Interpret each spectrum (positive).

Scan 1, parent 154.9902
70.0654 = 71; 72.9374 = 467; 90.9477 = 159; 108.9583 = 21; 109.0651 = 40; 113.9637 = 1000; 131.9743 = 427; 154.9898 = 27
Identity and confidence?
Reads as inorganic or metal-containing ion. RT 0.6 min.

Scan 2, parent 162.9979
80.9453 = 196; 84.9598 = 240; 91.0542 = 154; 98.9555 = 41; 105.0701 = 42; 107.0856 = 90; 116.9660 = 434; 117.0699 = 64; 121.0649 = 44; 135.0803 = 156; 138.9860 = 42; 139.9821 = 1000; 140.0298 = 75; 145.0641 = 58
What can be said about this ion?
Reads as inorganic or metal-containing ion. RT 0.6 min.

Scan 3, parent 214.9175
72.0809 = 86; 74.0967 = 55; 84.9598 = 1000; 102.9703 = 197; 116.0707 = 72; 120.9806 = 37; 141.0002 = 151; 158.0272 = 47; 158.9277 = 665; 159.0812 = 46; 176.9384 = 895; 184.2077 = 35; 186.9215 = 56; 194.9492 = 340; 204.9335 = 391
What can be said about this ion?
Reads as inorganic or metal-containing ion. RT 0.6 min.

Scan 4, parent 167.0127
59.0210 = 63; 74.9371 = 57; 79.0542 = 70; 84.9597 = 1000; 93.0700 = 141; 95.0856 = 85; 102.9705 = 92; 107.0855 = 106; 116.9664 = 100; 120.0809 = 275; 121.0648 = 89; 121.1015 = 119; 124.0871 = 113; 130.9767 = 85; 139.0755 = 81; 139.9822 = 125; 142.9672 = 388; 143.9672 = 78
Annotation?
Likely calcium adduct ion: CaC5H7N2O2+. A better scan would help confirm this. RT 0.6 min.

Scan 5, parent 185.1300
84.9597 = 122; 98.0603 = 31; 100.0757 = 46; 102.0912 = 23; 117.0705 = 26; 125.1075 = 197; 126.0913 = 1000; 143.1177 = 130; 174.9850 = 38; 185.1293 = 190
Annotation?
By mass alone: 143.1177 C7H15N2O+, 126.0913 C7H12NO+, 125.1075 C7H13N2+. RT 0.6 min.

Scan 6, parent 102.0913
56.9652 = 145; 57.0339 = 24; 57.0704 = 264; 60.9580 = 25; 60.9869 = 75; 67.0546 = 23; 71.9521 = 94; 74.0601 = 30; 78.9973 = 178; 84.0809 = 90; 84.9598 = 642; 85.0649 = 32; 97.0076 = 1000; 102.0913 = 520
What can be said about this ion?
Composition C5H12NO+; not identified further. Some main peaks are unassigned, so the spectrum may be mixed. RT 0.7 min.

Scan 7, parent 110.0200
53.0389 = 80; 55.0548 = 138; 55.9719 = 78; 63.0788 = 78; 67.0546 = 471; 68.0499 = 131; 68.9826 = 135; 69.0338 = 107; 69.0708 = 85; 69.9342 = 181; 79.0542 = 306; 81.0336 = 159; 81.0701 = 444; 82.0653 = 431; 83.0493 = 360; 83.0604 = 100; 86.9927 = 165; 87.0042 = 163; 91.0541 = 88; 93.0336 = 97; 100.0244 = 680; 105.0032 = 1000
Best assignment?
Likely magnesium adduct ion: MgC2H4N3O+. A better scan would help confirm this. RT 0.7 min.

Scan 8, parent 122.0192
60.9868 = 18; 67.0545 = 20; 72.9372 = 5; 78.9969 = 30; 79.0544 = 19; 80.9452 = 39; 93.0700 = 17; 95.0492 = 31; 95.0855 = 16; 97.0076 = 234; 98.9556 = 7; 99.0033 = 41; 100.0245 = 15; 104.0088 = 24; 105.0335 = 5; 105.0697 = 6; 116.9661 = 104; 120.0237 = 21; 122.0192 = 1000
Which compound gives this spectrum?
Neutral losses: H2O to 104.0088. RT 0.7 min.

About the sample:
Instrument: Q Exactive
Run type: blank
Project: SEED - Saliva Dataset
Accession: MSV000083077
